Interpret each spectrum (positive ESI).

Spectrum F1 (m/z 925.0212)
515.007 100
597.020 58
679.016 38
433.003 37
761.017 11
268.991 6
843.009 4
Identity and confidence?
Likely salt cluster ion: C22H33O22Na12+. Elutes at 5.0 min.

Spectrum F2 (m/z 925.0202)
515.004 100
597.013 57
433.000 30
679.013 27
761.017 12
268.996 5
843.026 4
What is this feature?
Likely salt cluster ion: C22H33O22Na12+. Elutes at 5.0 min.

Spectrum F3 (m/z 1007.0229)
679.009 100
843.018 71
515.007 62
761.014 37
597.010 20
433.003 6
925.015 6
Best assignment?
Likely salt cluster ion: C24H36O24Na13+. Elutes at 5.0 min.

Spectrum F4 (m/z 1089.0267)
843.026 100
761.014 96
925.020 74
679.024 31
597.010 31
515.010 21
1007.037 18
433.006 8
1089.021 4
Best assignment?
Likely salt cluster ion: C26H39O26Na14+. Elutes at 5.0 min.

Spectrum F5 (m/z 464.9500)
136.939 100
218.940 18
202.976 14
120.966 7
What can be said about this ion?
Reads as inorganic or metal-containing ion. Elutes at 5.0 min.

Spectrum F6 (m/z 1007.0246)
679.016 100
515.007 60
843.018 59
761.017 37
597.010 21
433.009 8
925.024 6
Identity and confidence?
Likely salt cluster ion: C24H36O24Na13+. Elutes at 5.0 min.

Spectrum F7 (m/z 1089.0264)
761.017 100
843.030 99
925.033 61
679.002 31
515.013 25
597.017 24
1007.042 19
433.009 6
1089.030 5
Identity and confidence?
Likely salt cluster ion: C26H39O26Na14+. This scan alone may not settle the call. Elutes at 5.0 min.

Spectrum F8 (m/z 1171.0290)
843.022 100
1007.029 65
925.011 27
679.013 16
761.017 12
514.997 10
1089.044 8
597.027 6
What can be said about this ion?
Likely salt cluster ion: C28H42O28Na15+. Elutes at 5.0 min.

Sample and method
Sample origin: Homo sapiens
Mass spectrometer: ABI Sciex 6600 TripleTOF
This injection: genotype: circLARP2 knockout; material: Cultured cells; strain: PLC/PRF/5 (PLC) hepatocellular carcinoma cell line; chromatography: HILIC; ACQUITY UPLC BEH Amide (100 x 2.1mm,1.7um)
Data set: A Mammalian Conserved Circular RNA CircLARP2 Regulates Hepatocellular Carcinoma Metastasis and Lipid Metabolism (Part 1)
